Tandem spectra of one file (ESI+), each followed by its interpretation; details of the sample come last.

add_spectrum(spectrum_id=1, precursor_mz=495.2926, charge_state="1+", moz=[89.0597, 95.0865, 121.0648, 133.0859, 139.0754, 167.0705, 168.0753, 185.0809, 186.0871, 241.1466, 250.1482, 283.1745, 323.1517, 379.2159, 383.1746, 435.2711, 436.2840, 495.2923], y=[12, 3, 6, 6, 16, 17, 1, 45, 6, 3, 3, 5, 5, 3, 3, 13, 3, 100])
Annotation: C25H44NaO8+; most likely C25H44O8 as [M+Na]+. No structure assigned. (p = 0.72). RT = 5.6 min.
Peaks: 495.2923 precursor; 435.2711 C23H40NaO6+ (loss of C2H4O2); 283.1745 C12H27O7+; 185.0809 C9H13O4+; 167.0705 C9H11O3+; 139.0754 C8H11O2+; 133.0859 C6H13O3+; 121.0648 C8H9O+; 95.0865 C7H11+; 89.0597 C4H9O2+

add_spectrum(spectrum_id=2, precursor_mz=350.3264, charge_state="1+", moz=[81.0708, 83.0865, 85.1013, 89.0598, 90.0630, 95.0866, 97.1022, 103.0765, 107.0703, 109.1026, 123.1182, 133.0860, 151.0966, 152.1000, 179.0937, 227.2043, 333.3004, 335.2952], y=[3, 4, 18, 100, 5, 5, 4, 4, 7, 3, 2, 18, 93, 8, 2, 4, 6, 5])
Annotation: [M+NH4]+ of C19H40O4; a weak lead is 2-[2-(2-tridecoxyethoxy)ethoxy]ethanol, CCCCCCCCCCCCCOCCOCCOCCO or something close to it. (p = 0.55). RT = 5.6 min.
Chance of each structure for C19H40O4 [M+NH4]+: 2-[2-(2-tridecoxyethoxy)ethoxy]ethanol, CCCCCCCCCCCCCOCCOCCOCCO: 0.55; 2-[2-[2-(11-methyldodecoxy)ethoxy]ethoxy]ethanol, CC(C)CCCCCCCCCCOCCOCCOCCO: 0.07; something else: 0.38
Peaks: 333.3004 C19H41O4+ (loss of NH3); 151.0966 C6H15O4+ (loss of C13H29N); 107.0703 C4H11O3+; 85.1013 C6H13+

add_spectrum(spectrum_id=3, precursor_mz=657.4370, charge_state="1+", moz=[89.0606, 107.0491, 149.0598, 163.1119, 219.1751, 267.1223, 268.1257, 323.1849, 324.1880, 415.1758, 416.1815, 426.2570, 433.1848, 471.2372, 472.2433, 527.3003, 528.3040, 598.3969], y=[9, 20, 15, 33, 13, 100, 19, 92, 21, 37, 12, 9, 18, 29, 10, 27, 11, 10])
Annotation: [M+H]+ of C39H60O8; best candidate, uncertain: CC(C)(C)c1cc(CCC(=O)OCC(CO)(CO)COC(=O)CCc2cc(C(C)(C)C)c(O)c(C(C)(C)C)c2)cc(C(C)(C)C)c1O. Class: Benzene and substituted derivatives. (p = 0.63). RT = 5.6 min.
Chance of each structure for C39H60O8 [M+H]+: CC(C)(C)c1cc(CCC(=O)OCC(CO)(CO)COC(=O)CCc2cc(C(C)(C)C)c(O)c(C(C)(C)C)c2)cc(C(C)(C)C)c1O: 0.63; CC(C)(C)c1cc(CCC(=O)OCC(C)(COC(=O)CCc2cc(C(C)(C)C)c(O)c(C(C)(C)C)c2)C(O)O)cc(C(C)(C)C)c1O: 0.07; something else: 0.30
Peaks: 527.3003 C31H43O7+ (loss of C8H18O); 471.2372 C27H35O7+ (loss of C12H26O); 433.1848 C23H29O8+; 415.1758 C23H27O7+; 323.1849 C18H27O5+; 267.1223 C14H19O5+; 219.1751 C15H23O+; 163.1119 C11H15O+; 149.0598 C9H9O2+; 107.0491 C7H7O+

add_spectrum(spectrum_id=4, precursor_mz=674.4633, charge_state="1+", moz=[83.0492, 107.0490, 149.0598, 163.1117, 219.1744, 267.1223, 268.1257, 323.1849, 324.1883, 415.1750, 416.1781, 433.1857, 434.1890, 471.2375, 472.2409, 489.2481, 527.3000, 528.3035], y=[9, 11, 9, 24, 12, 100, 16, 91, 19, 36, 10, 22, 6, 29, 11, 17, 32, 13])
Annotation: Likely CC(C)(C)c1cc(CCC(=O)OCC(CO)(CO)COC(=O)CCc2cc(C(C)(C)C)c(O)c(C(C)(C)C)c2)cc(C(C)(C)C)c1O (C39H60O8, [M+NH4]+). (p = 0.76). RT = 5.6 min.
Chance of each structure for C39H60O8 [M+NH4]+: CC(C)(C)c1cc(CCC(=O)OCC(CO)(CO)COC(=O)CCc2cc(C(C)(C)C)c(O)c(C(C)(C)C)c2)cc(C(C)(C)C)c1O: 0.76; something else: 0.24
Peaks: 489.2481 C27H37O8+ (loss of C12H27N); 433.1857 C23H29O8+; 323.1849 C18H27O5+; 267.1223 C14H19O5+; 219.1744 C15H23O+; 163.1117 C11H15O+; 149.0598 C9H9O2+; 107.0490 C7H7O+ hydroxybenzyl; 83.0492 C5H7O+

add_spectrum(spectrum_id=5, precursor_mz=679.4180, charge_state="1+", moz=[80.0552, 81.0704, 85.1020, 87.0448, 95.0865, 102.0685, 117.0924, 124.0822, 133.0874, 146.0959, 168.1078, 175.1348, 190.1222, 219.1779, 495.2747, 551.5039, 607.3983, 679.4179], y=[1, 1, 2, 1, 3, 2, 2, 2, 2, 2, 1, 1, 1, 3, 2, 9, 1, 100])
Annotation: The ion is C39H60NaO8+. Another ion of the same compound would help confirm this. RT = 5.6 min

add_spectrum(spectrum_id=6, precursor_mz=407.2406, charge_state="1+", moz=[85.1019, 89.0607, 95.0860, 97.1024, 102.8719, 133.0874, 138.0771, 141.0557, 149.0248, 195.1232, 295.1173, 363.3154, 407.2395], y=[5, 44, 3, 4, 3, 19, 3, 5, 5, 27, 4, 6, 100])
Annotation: Ion formula probably C21H36NaO6+. Another ion of the same compound would help confirm this. (p = 0.73). RT = 5.6 min.
Peaks: 407.2395 precursor; 195.1232 C8H19O5+; 95.0860 C7H11+; 85.1019 C6H13+

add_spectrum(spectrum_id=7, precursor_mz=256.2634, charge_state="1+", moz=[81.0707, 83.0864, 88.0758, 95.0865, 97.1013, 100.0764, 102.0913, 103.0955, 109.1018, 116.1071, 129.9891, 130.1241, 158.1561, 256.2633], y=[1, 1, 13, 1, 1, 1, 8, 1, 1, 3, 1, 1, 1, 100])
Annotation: Likely Palmitamide, CCCCCCCCCCCCCCCC(N)=O or a close isomer (C16H33NO, [M+H]+). Class: Fatty Acyls. (p = 0.77). RT = 5.6 min.
Chance of each structure for C16H33NO [M+H]+: Palmitamide, CCCCCCCCCCCCCCCC(N)=O: 0.77; something else: 0.23
Peaks: 256.2633 precursor; 116.1071 C6H14NO+ (loss of C10H20); 109.1018 C8H13+ (loss of C8H21NO); 102.0913 C5H12NO+ (loss of C11H22); 97.1013 C7H13+ (loss of C9H21NO); 95.0865 C7H11+ (loss of C9H23NO); 88.0758 C4H10NO+ (loss of C12H24); 83.0864 C6H11+ (loss of C10H23NO); 81.0707 C6H9+ (loss of C10H25NO)

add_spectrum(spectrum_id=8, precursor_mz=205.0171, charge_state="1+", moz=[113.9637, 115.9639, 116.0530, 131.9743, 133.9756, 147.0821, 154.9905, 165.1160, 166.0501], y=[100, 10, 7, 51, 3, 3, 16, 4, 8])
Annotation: Reads as inorganic or metal-containing ion. (p = 0.80). RT = 5.6 min

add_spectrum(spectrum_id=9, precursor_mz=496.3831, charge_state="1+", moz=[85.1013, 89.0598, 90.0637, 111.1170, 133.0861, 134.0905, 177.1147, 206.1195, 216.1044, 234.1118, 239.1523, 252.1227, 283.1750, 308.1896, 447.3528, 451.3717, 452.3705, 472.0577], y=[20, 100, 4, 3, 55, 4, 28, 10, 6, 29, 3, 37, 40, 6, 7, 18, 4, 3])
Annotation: Ion formula probably C25H54NO8+. This scan alone may not settle the call. (p = 0.71). RT = 5.6 min.
Peaks: 283.1750 C12H27O7+; 177.1147 C11H15NO+•; 133.0861 C6H13O3+; 89.0598 C4H9O2+; 85.1013 C6H13+

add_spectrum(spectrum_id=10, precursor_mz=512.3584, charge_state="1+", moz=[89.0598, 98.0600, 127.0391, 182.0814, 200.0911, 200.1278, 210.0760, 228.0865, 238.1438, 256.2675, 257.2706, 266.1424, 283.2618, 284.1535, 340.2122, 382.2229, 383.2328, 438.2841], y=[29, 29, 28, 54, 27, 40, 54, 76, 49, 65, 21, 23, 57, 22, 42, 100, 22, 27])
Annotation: C28H50NO7+; most likely C28H49NO7 as [M+H]+. No structure assigned. (p = 0.77). RT = 5.7 min.
Peaks: 438.2841 C24H40NO6+ (loss of C4H10O); 382.2229 C20H32NO6+ (loss of C8H18O); 340.2122 C18H30NO5+ (loss of C10H20O2); 238.1438 C13H20NO3+; 228.0865 C10H14NO5+; 210.0760 C10H12NO4+; 200.1278 C10H18NO3+; 200.0911 C9H14NO4+; 182.0814 C9H12NO3+; 127.0391 C6H7O3+; 98.0600 C5H8NO+

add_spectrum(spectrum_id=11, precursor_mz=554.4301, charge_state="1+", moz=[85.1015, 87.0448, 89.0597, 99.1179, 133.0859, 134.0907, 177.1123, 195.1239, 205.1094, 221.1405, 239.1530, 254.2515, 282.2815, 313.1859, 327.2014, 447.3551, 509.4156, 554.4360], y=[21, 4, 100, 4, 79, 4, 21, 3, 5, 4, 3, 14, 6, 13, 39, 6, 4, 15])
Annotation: No annotation. RT = 5.7 min

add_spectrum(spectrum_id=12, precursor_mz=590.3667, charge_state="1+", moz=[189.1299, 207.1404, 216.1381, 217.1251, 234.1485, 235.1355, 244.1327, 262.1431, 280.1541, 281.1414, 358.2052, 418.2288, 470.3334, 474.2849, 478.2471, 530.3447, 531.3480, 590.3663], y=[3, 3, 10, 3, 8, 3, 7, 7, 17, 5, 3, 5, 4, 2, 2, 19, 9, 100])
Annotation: Ion formula probably C31H53NNaO8+. Another ion of the same compound would help confirm this. (p = 0.54). RT = 5.7 min.
Peaks: 590.3663 precursor; 530.3447 C29H49NNaO6+ (loss of C2H4O2); 281.1414 C18H19NO2+•; 280.1541 C15H22NO4+; 262.1431 C15H20NO3+; 244.1327 C15H18NO2+; 235.1355 C17H17N+•; 234.1485 C14H20NO2+; 216.1381 C14H18NO+

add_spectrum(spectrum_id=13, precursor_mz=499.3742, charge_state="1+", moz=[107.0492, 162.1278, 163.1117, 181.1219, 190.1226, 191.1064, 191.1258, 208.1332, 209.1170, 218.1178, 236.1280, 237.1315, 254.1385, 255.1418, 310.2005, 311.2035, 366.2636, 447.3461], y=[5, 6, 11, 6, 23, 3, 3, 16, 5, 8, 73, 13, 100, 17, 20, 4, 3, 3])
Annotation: Ion formula probably C27H51N2O6+. (p = 0.61). RT = 5.7 min.
Peaks: 310.2005 C17H28NO4+ (loss of C10H23NO2); 254.1385 C13H20NO4+; 236.1280 C13H18NO3+; 218.1178 C13H16NO2+; 209.1170 C12H17O3+; 208.1332 C12H18NO2+; 190.1226 C12H16NO+; 181.1219 C11H17O2+; 163.1117 C11H15O+; 162.1278 C11H16N+; 107.0492 C7H7O+

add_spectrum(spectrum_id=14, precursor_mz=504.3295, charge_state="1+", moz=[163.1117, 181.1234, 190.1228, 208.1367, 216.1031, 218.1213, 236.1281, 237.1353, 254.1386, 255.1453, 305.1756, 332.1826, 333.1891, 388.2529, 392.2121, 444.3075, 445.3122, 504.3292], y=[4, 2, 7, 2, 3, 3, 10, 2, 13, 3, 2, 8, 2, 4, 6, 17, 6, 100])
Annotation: Ion formula probably C27H47NNaO6+. (p = 0.61). RT = 5.7 min.
Peaks: 504.3292 precursor; 444.3075 C25H43NNaO4+ (loss of C2H4O2); 332.1826 C17H27NNaO4+ (loss of C10H20O2); 305.1756 C18H25O4+ (loss of C9H22NNaO2); 254.1386 C13H20NO4+; 237.1353 C13H19NO3+•; 236.1281 C13H18NO3+; 190.1228 C12H16NO+; 163.1117 C11H15O+

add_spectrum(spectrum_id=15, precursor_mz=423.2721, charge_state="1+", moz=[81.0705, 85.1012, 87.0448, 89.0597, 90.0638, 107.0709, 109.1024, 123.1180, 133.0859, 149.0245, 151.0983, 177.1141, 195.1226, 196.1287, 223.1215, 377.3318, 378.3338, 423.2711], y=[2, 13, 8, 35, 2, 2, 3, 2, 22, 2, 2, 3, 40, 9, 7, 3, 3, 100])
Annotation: Ion formula probably C22H40NaO6+. Another ion of the same compound would help confirm this. (p = 0.80). RT = 5.7 min.
Peaks: 423.2711 precursor; 195.1226 C8H19O5+; 107.0709 C4H11O3+; 87.0448 C4H7O2+; 85.1012 C6H13+; 81.0705 C6H9+

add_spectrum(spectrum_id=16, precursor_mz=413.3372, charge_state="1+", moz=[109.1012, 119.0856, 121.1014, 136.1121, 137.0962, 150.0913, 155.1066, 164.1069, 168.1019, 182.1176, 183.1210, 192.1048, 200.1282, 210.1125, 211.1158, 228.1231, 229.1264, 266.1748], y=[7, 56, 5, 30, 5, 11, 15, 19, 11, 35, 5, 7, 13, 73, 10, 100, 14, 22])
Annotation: Ion formula probably C23H45N2O4+. (p = 0.78). RT = 5.7 min.
Peaks: 228.1231 C11H18NO4+ (loss of C12H27N); 210.1125 C11H16NO3+; 200.1282 C10H18NO3+; 182.1176 C10H16NO2+; 168.1019 C9H14NO2+; 164.1069 C10H14NO+; 155.1066 C9H15O2+; 150.0913 C9H12NO+; 137.0962 C9H13O+; 136.1121 C9H14N+; 121.1014 C9H13+; 119.0856 C9H11+; 109.1012 C8H13+

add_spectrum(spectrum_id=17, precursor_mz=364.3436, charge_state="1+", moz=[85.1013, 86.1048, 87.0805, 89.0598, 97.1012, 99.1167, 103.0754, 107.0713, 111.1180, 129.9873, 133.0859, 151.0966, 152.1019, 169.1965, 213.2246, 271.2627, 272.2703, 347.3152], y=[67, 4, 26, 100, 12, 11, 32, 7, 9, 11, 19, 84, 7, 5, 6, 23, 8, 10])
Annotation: C20H46NO4+; most likely C20H42O4 as [M+NH4]+. No structure assigned. (p = 0.89). RT = 5.7 min.
Chance of each structure for C20H42O4 [M+NH4]+: 2-[2-(2-tetradecoxyethoxy)ethoxy]ethanol, CCCCCCCCCCCCCCOCCOCCOCCO: 0.10; CCCCCCCCCCCCOCCOCC(C)OCC(C)O (in silico): 0.06; something else: 0.84
Peaks: 347.3152 C20H43O4+ (loss of NH3); 271.2627 C17H35O2+ (loss of C3H11NO2); 151.0966 C6H15O4+; 103.0754 C5H11O2+; 99.1167 C7H15+; 97.1012 C7H13+; 87.0805 C5H11O+; 85.1013 C6H13+

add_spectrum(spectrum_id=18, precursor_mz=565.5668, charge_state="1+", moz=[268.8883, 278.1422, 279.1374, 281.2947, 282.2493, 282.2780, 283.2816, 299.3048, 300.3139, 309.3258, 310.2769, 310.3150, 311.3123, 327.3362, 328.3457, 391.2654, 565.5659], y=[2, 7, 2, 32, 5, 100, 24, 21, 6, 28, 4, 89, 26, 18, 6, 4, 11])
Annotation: The ion is C36H73N2O2+. RT = 5.7 min

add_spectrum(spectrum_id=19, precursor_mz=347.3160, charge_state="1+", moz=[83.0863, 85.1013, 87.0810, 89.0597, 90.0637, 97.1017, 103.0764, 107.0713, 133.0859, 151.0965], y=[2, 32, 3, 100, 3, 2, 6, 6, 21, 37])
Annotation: Likely 2-[2-(2-tetradecoxyethoxy)ethoxy]ethanol, CCCCCCCCCCCCCCOCCOCCOCCO or a close isomer (C20H42O4, [M+H]+). Class: Organooxygen compounds. (p = 0.72). RT = 5.7 min.
Chance of each structure for C20H42O4 [M+H]+: 2-[2-(2-tetradecoxyethoxy)ethoxy]ethanol, CCCCCCCCCCCCCCOCCOCCOCCO: 0.72; something else: 0.28
Peaks: 151.0965 C6H15O4+ (loss of C14H28); 85.1013 C6H13+

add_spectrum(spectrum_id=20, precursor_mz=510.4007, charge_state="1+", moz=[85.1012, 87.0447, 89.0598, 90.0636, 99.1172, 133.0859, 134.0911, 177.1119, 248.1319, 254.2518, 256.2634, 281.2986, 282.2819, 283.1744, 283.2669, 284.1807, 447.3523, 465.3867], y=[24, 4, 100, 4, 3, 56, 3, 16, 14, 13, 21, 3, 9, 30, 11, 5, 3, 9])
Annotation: Ion formula probably C26H56NO8+. (p = 0.78). RT = 5.7 min.
Peaks: 283.1744 C12H27O7+; 256.2634 C16H34NO+; 177.1119 C8H17O4+; 133.0859 C6H13O3+; 89.0598 C4H9O2+; 85.1012 C6H13+

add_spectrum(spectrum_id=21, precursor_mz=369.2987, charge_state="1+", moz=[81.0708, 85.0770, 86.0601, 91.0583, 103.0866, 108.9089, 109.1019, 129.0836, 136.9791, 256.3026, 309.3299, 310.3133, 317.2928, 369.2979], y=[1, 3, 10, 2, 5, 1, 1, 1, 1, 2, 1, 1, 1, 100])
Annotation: Ion formula probably C20H42NaO4+. Another ion of the same compound would help confirm this. RT = 5.7 min

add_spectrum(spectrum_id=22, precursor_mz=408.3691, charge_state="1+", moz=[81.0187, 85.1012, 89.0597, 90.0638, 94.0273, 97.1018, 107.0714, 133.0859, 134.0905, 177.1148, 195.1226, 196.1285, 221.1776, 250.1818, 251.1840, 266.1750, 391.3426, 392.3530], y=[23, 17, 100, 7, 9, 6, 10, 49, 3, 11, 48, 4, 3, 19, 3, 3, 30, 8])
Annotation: [M+NH4]+ of C22H46O5; a weak lead is 2-[2-[2-(2-tetradecoxyethoxy)ethoxy]ethoxy]ethanol, CCCCCCCCCCCCCCOCCOCCOCCOCCO or something close to it. Class: Organooxygen compounds. (p = 0.66). RT = 5.7 min.
Chance of each structure for C22H46O5 [M+NH4]+: 2-[2-[2-(2-tetradecoxyethoxy)ethoxy]ethoxy]ethanol, CCCCCCCCCCCCCCOCCOCCOCCOCCO: 0.66; something else: 0.34
Peaks: 391.3426 C22H47O5+ (loss of NH3); 195.1226 C8H19O5+; 97.1018 C7H13+; 85.1012 C6H13+; 81.0187 CH5O4+

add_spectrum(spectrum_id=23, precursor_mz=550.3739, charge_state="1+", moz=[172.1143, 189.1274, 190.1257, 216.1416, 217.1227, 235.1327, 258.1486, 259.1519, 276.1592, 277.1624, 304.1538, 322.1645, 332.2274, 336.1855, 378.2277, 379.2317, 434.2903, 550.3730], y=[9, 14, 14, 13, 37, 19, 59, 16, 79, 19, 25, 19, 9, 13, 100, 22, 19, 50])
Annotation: Ion formula probably C31H52NO7+. This scan alone may not settle the call. (p = 0.80). RT = 5.8 min.
Peaks: 550.3730 precursor; 434.2903 C25H40NO5+ (loss of C6H12O2); 378.2277 C21H32NO5+ (loss of C10H20O2); 322.1645 C17H24NO5+; 304.1538 C17H22NO4+; 276.1592 C16H22NO3+; 258.1486 C16H20NO2+; 235.1327 C14H19O3+; 217.1227 C14H17O2+; 189.1274 C13H17O+

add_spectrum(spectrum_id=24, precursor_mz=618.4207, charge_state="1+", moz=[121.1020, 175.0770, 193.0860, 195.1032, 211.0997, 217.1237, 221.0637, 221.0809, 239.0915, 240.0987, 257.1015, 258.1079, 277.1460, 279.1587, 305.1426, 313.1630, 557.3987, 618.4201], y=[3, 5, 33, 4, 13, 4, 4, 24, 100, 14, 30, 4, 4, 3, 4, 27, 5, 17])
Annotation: C32H60NO10+; most likely C32H56O10 as [M+NH4]+. No structure assigned. This scan alone may not settle the call. (p = 0.70). RT = 5.8 min.
Peaks: 618.4201 precursor; 257.1015 C12H17O6+; 240.0987 C12H16O5+•; 239.0915 C12H15O5+; 221.0809 C12H13O4+; 211.0997 C14H13NO+•; 193.0860 C11H13O3+

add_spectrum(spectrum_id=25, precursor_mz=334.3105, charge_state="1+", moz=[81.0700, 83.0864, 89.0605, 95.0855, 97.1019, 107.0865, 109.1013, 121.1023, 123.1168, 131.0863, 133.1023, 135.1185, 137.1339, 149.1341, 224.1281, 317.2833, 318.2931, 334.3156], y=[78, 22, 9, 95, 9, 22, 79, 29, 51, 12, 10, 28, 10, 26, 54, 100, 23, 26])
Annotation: Ion formula probably C22H40NO+. (p = 0.80). RT = 5.8 min.
Peaks: 317.2833 C22H37O+ (loss of NH3); 131.0863 C10H11+; 123.1168 C9H15+; 109.1013 C8H13+; 107.0865 C8H11+; 97.1019 C7H13+; 95.0855 C7H11+; 83.0864 C6H11+; 81.0700 C6H9+

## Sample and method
Sample origin: Zea mays with Bacillus subtilis
MS platform: Q-Exactive
Preparation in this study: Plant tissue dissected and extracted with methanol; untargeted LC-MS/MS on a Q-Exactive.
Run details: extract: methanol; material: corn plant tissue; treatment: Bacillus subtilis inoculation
Study: Corn-Bacillus Interaction V
Repository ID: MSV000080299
